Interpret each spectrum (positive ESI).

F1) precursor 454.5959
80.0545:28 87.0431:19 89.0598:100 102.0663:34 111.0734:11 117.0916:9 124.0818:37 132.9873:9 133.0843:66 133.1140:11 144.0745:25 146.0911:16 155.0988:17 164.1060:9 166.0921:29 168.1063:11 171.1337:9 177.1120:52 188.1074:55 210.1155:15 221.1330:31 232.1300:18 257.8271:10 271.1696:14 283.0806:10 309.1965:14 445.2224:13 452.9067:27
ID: By mass alone: 146.0911 C5H12N3O2+, 117.0916 C6H13O2+, 89.0598 C4H9O2+, 87.0431 C4H7O2+. Often a marker: 89.0598 (polyethylene glycol unit); isomers are possible. No formula scored well. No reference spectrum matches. Retention time: 223 s.

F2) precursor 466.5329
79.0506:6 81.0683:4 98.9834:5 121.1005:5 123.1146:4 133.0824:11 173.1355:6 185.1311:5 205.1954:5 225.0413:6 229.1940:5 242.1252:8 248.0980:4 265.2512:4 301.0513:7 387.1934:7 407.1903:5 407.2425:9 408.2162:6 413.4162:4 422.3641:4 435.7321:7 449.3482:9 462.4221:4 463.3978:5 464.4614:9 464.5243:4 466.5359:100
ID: Ion formula probably C32H68N+. This scan alone may not settle the call. Retention time: 563 s.

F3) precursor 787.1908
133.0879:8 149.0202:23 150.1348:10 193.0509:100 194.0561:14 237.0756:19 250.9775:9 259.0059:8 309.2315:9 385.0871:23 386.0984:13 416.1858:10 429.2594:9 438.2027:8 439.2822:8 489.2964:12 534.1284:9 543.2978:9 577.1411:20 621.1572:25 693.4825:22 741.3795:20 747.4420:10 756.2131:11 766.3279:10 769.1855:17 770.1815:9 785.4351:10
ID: Ion formula probably C40H35O17+. This scan alone may not settle the call. Retention time: 339 s.

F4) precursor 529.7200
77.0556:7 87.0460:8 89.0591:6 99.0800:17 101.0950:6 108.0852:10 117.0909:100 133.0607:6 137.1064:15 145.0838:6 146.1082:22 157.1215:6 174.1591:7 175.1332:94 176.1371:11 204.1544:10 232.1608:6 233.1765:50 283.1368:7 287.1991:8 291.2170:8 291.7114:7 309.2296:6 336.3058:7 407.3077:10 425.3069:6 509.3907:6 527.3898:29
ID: By mass alone: 174.1591 C8H20N3O+, 137.1064 C8H13N2+, 89.0591 C4H9O2+. No formula scored well. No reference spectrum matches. Retention time: 522 s.

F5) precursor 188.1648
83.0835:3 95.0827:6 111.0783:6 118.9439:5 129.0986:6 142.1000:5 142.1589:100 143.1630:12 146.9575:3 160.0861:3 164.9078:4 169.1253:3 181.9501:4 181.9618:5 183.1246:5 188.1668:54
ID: Precursor loses CH2O2 to 142.1589. By mass alone: 142.1589 C9H20N+. Candidate ion formulas, none certain: C10H22NO2+ (24% of fragment height). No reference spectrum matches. Retention time: 205 s.

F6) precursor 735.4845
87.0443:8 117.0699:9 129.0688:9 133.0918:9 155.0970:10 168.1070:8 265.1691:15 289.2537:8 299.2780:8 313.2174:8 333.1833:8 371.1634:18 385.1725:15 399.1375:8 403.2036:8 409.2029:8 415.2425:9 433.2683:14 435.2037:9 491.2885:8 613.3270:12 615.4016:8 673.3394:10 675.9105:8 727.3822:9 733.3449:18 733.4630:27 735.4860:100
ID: By mass alone: 129.0688 C10H9+, 117.0699 C9H9+, 87.0443 C4H7O2+. No formula scored well. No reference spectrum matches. Retention time: 343 s.

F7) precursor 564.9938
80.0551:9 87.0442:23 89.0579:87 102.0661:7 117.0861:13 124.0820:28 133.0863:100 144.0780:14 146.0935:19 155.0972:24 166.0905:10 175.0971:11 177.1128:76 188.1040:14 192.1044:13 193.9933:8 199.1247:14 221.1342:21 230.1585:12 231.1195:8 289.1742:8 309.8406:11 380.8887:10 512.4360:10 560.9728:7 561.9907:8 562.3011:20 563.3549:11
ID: By mass alone: 133.0863 C6H13O3+, 87.0442 C4H7O2+. Often a marker: 133.0863 (polyethylene glycol unit); isomers are possible. No formula scored well. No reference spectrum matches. Retention time: 233 s.

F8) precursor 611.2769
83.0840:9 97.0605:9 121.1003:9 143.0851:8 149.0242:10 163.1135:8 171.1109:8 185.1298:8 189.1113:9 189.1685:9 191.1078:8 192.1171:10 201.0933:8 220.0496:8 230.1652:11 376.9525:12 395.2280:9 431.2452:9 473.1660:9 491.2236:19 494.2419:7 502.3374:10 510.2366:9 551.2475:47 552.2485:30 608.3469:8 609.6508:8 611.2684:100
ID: By mass alone: 143.0851 C11H11+, 121.1003 C9H13+. No formula scored well. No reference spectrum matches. Retention time: 302 s.

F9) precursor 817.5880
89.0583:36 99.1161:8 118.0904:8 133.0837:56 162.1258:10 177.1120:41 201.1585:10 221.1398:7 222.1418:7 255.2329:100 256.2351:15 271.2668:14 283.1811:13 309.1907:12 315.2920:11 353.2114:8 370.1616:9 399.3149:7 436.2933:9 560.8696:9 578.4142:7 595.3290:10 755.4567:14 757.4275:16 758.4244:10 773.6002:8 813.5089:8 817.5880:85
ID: Ion formula probably C41H85O15+. This ion alone may not settle the call. Retention time: 409 s.

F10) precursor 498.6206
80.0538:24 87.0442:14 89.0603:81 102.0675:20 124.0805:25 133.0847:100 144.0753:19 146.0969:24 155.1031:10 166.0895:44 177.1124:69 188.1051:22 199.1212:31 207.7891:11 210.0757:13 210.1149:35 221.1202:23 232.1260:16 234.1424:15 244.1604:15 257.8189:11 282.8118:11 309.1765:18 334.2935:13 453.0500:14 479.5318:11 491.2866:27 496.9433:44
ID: By mass alone: 146.0969 C10H12N+, 89.0603 C4H9O2+, 87.0442 C4H7O2+. Often a marker: 89.0603 (polyethylene glycol unit); isomers are possible. No formula scored well. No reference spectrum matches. Retention time: 227 s.

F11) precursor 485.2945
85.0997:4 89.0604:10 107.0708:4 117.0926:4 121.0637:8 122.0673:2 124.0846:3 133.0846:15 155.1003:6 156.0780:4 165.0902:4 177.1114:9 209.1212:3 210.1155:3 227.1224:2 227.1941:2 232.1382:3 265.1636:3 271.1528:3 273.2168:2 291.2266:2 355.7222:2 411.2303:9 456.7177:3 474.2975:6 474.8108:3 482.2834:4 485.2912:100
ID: Ion formula probably C22H45O11+. Possibly formed in the source. Retention time: 379 s.

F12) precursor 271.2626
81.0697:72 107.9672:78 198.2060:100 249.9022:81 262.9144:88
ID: Ion formula probably C17H35O2+. Retention time: 473 s.

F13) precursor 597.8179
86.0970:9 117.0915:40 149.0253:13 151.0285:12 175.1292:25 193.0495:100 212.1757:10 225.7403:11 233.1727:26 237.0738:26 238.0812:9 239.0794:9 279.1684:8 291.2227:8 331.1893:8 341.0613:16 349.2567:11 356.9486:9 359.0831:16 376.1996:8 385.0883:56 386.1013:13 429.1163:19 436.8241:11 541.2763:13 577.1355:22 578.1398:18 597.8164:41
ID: By mass alone: 117.0915 C6H13O2+, 86.0970 C5H12N+. No formula scored well. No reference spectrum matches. Retention time: 303 s.

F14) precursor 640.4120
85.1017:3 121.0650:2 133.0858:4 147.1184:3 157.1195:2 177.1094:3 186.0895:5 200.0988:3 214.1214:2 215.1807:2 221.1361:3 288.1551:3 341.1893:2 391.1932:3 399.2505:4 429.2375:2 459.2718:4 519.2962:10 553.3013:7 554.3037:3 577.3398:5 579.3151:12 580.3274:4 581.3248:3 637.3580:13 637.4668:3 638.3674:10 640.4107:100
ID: By mass alone: 121.0650 C8H9O+, 85.1017 C6H13+. No formula scored well. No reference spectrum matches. Retention time: 383 s.

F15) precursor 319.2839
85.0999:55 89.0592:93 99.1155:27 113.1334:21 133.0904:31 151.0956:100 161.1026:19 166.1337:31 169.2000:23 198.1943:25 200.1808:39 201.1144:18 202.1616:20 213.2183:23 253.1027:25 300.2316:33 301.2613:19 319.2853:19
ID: Ion C18H39O4+, likely [M+H]+ of C18H38O4; structure open. Retention time: 400 s.

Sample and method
Species: Homo sapiens
Instrument: maXis
Preparation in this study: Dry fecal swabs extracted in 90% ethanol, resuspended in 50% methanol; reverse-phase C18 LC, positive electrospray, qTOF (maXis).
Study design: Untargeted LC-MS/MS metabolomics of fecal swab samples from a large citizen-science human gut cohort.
Sample metadata: extract: 90% ethanol, resuspended in 50% methanol; clinical group: healthy; material: feces
Dataset: AmericanGut3K dataset
